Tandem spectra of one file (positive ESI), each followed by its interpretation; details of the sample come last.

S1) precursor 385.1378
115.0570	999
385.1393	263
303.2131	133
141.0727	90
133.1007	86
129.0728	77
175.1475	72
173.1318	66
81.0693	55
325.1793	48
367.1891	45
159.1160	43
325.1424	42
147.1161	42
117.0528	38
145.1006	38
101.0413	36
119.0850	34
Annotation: By mass alone: 173.1318 C13H17+, 133.1007 C10H13+, 81.0693 C6H9+. Observed at 7.3 min.

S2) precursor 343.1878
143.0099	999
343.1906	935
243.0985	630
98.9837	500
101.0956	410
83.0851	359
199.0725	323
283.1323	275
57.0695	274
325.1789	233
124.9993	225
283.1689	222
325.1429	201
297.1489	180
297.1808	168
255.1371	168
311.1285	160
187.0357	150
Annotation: Neutral losses: CH2O2 to 297.1808. Candidate ion formulas, none certain: C14H32O7P+ (score 0.71, explains 59%); C19H28NaO4+ (score 0.12, explains 67%). If right, neutral C14H31O7P, [M+H]+. Under C14H32O7P+: peaks explained: 297.1808 C13H30O5P+, 243.0985 C8H20O6P+, 199.0725 C6H16O5P+, 187.0357 C4H12O6P+, 143.0099 C2H8O5P+, 124.9993 C2H6O4P+, 101.0956 C6H13O+, 98.9837 H4O4P+, 83.0851 C6H11+, 57.0695 C4H9+. Observed at 7.3 min.

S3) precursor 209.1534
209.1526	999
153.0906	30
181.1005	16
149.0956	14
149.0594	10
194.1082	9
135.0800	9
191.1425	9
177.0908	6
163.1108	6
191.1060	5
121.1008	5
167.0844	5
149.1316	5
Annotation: Likely formula C13H20O2 ([M+H]+, ion C13H21O2+). Observed at 7.5 min.
Peak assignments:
m/z 121.1008 C9H13+ loss of C4H8O2
m/z 135.0800 C9H11O+ loss of C4H10O
m/z 149.0956 C10H13O+ loss of C3H8O
m/z 149.1316 C11H17+ loss of C2H4O2
m/z 153.0906 C9H13O2+ loss of C4H8
m/z 163.1108 C11H15O+ loss of C2H6O
m/z 191.1425 C13H19O+ loss of H2O
m/z 209.1526 C13H21O2+ precursor

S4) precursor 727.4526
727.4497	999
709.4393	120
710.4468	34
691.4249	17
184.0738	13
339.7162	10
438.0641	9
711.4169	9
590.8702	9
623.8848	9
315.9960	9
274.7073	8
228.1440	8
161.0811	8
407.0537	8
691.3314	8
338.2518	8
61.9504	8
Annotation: Likely formula C41H62N2O9 ([M+H]+, ion C41H63N2O9+). A better scan would help confirm this. Observed at 7.7 min.
Peak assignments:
m/z 161.0811 C7H13O4+
m/z 338.2518 C16H36NO6+
m/z 709.4393 C41H61N2O8+ loss of H2O
m/z 710.4468 C41H62N2O8+•
m/z 711.4169 C40H59N2O9+ loss of CH4
m/z 727.4497 C41H63N2O9+ precursor

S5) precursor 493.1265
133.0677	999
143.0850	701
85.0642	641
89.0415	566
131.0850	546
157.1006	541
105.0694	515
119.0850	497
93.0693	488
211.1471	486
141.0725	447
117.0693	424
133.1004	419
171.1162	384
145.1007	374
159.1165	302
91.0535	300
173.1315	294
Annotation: By mass alone: 173.1315 C13H17+, 171.1162 C13H15+, 159.1165 C12H15+, 157.1006 C12H13+, 145.1007 C11H13+, 143.0850 C11H11+, 133.1004 C10H13+, 131.0850 C10H11+, 119.0850 C9H11+, 117.0693 C9H9+, 105.0694 C8H9+, 93.0693 C7H9+, 91.0535 C7H7+, 85.0642 C5H9O+. Possible markers: 91.0535 (benzyl or tropylium). Candidate ion formulas, none certain: C22H25N2O9S+ (score 0.34, explains 100%). Observed at 7.3 min.

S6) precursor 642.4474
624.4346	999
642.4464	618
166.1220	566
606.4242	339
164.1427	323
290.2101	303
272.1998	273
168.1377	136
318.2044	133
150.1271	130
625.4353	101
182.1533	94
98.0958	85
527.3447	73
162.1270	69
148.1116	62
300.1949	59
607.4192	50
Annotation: Likely formula C37H59N3O6 ([M+H]+, ion C37H60N3O6+). Observed at 7.6 min.
Peak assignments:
m/z 98.0958 C6H12N+
m/z 148.1116 C10H14N+
m/z 150.1271 C10H16N+
m/z 162.1270 C11H16N+
m/z 164.1427 C11H18N+
m/z 166.1220 C10H16NO+
m/z 168.1377 C10H18NO+
m/z 182.1533 C11H20NO+
m/z 272.1998 C18H26NO+
m/z 290.2101 C18H28NO2+
m/z 300.1949 C19H26NO2+
m/z 318.2044 C19H28NO3+
m/z 527.3447 C31H47N2O5+
m/z 606.4242 C37H56N3O4+ loss of 2 H2O
m/z 624.4346 C37H58N3O5+ loss of H2O
m/z 642.4464 C37H60N3O6+ precursor

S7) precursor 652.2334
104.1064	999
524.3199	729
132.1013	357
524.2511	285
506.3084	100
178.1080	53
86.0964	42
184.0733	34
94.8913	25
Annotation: By mass alone: 132.1013 C6H14NO2+, 104.1064 C5H14NO+. Possible markers: 104.1064 (choline). Observed at 7.5 min.

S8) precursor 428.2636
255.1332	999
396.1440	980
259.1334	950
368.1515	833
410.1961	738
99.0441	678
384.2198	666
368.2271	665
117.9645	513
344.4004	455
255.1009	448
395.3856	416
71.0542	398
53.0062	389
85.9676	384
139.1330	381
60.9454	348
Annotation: Tentative composition C22H38NO7+. A better scan would help confirm this. Observed at 7.6 min.

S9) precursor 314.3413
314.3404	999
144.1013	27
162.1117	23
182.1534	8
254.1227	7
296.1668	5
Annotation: Tentative composition C20H44NO+. Observed at 7.4 min.

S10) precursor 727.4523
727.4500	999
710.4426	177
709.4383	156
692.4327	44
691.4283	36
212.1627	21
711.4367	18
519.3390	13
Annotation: Likely formula C41H62N2O9 ([M+H]+, ion C41H63N2O9+). Observed at 7.3 min.

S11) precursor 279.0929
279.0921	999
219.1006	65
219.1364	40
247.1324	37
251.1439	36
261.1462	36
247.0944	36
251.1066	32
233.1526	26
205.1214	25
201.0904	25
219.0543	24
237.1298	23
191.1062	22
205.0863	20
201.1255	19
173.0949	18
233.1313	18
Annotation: Not annotated. Observed at 7.4 min.

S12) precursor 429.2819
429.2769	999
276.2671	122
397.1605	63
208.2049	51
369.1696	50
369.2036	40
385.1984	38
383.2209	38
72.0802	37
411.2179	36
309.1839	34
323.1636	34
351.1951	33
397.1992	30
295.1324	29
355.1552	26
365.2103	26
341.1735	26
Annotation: By mass alone: 72.0802 C4H10N+. Observed at 7.8 min.

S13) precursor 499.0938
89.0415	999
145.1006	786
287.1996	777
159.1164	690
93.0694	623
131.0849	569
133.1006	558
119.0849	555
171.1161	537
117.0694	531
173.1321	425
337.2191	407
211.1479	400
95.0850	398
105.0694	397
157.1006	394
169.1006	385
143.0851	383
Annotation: By mass alone: 173.1321 C13H17+, 171.1161 C13H15+, 169.1006 C13H13+, 159.1164 C12H15+, 157.1006 C12H13+, 145.1006 C11H13+, 143.0851 C11H11+, 133.1006 C10H13+, 131.0849 C10H11+, 119.0849 C9H11+, 117.0694 C9H9+, 105.0694 C8H9+, 95.0850 C7H11+, 93.0694 C7H9+. Observed at 7.4 min.

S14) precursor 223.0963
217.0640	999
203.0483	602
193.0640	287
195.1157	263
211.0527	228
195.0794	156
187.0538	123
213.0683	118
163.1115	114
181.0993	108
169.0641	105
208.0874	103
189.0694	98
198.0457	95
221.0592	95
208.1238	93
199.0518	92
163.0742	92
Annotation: The ion is C12H15O4+. A better scan would help confirm this. Observed at 7.8 min.

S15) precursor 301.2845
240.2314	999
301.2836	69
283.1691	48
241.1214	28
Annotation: Likely formula C17H36N2O2 ([M+H]+, ion C17H37N2O2+). Observed at 7.4 min.
Candidates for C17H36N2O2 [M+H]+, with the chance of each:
lauramidopropyl dimethylamine oxide, CCCCCCCCCCCC(=O)NCCC[N+](C)(C)[O-] (49%)
none of these (51%)
Peak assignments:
m/z 240.2314 C15H30NO+ loss of C2H7NO
m/z 301.2836 C17H37N2O2+ precursor

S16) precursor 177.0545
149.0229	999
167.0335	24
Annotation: [M+H-H2O]+ of C10H10O4; best candidate, uncertain: Monoethyl phthalate, CCOC(=O)c1ccccc1C(=O)O. Observed at 7.8 min.
Candidates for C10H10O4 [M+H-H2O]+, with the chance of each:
Monoethyl phthalate, CCOC(=O)c1ccccc1C(=O)O (63%)
none of these (37%)
Peak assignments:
m/z 149.0229 C8H5O3+ loss of C2H4

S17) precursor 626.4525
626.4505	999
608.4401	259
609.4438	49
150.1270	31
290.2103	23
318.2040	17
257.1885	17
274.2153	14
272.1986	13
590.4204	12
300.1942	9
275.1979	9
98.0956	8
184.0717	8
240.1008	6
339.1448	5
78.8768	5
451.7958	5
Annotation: Tentative composition C37H60N3O5+. Observed at 7.2 min.
Peak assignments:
m/z 150.1270 C10H16N+
m/z 257.1885 C18H25O+
m/z 274.2153 C18H28NO+
m/z 290.2103 C18H28NO2+
m/z 318.2040 C19H28NO3+
m/z 608.4401 C37H58N3O4+ loss of H2O
m/z 626.4505 C37H60N3O5+ precursor

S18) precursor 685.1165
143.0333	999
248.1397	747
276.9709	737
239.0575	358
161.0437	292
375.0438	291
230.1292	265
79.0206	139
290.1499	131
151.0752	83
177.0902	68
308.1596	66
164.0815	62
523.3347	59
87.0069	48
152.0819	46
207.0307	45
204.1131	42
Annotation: By mass alone: 161.0437 C6H9O5+, 151.0752 C9H11O2+, 143.0333 C6H7O4+. Observed at 7.1 min.

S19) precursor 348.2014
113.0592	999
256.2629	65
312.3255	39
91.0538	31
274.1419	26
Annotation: [M+NH4]+ of C16H26O7; best candidate, uncertain: Tetraethylene glycol dimethacrylate, C=C(C)C(=O)OCCOCCOCCOCCOC(=O)C(=C)C. Observed at 7.6 min.
Candidates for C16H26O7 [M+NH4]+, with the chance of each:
Tetraethylene glycol dimethacrylate, C=C(C)C(=O)OCCOCCOCCOCCOC(=O)C(=C)C (66%)
none of these (34%)
Peak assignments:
m/z 113.0592 C6H9O2+

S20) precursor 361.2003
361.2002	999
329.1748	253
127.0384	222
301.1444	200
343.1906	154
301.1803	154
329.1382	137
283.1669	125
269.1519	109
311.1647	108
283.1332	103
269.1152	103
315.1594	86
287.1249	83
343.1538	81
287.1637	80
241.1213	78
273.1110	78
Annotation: The ion is C21H29O5+. A better scan would help confirm this. Observed at 7.7 min.

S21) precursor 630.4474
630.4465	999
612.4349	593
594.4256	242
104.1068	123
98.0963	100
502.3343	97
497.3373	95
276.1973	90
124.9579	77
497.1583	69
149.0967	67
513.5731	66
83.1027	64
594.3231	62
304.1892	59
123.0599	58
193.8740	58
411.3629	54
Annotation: Tentative composition C36H60N3O6+. Observed at 7.5 min.
Candidates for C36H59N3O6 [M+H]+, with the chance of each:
CCC1C=CCCC2(CC3CCC4C(C(=O)OCCCCCCCCCCCCCC(=O)[O-])C5(CCCC(C)O5)NC(=[N+]34)N2)O1 (26%)
none of these (74%)
Peak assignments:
m/z 98.0963 C6H12N+
m/z 104.1068 C5H14NO+
m/z 304.1892 C18H26NO3+
m/z 497.3373 C33H43N3O+•
m/z 594.4256 C36H56N3O4+ loss of 2 H2O
m/z 612.4349 C36H58N3O5+ loss of H2O
m/z 630.4465 C36H60N3O6+ precursor

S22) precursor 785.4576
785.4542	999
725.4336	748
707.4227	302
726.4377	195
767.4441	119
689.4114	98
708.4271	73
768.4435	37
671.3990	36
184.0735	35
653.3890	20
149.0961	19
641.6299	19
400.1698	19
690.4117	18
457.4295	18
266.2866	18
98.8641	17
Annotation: Neutral losses: H2O to 767.4441, C2H4O2 to 725.4336. Observed at 7.7 min.

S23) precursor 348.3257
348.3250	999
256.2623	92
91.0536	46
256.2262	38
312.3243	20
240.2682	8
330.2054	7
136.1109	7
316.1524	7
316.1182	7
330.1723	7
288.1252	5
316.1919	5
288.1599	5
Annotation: Likely formula C23H42NO ([M]+, ion C23H42NO+). Observed at 7.5 min.
Candidates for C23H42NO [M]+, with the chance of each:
CCCCCCCCCCCCC(O)C[N+](C)(C)Cc1ccccc1 (in silico) (7%)
CCCCCCCCCCCCCC(O)[N+](C)(C)Cc1ccccc1 (in silico) (4%)
benzyl-(1-hydroxytetradecan-2-yl)-dimethylazanium, CCCCCCCCCCCCC(CO)[N+](C)(C)Cc1ccccc1 (3%)
C[N+](C)(CCCCCCCCCCCCCCO)Cc1ccccc1 (in silico) (3%)
none of these (83%)
Peak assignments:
m/z 91.0536 C7H7+
m/z 136.1109 C9H14N+
m/z 240.2682 C16H34N+
m/z 256.2623 C16H34NO+ loss of C7H8
m/z 348.3250 C23H42NO+ precursor

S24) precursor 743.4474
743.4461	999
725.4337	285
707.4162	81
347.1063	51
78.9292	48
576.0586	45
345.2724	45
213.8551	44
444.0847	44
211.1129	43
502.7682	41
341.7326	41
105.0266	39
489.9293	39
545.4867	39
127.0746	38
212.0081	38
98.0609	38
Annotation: Neutral losses: H2O to 725.4337. By mass alone: 127.0746 C7H11O2+. Observed at 7.3 min.

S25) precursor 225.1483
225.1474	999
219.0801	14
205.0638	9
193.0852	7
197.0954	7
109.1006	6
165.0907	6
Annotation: The ion is C13H21O3+. A better scan would help confirm this. Observed at 7.4 min.

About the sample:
Source given for the study: environmental samples
Mass spectrometer: LTQ Orbitrap Elite
Study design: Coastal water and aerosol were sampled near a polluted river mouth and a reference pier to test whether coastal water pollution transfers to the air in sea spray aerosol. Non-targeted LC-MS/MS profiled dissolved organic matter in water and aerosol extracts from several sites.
Material: seawater or river water
Site: Imperial Beach
Setting: pier ocean water
Method: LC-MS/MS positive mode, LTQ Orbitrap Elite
Latitude and longitude as deposited: 32.58 N, 117.14 W
Extract: PPL solid-phase extraction
Study: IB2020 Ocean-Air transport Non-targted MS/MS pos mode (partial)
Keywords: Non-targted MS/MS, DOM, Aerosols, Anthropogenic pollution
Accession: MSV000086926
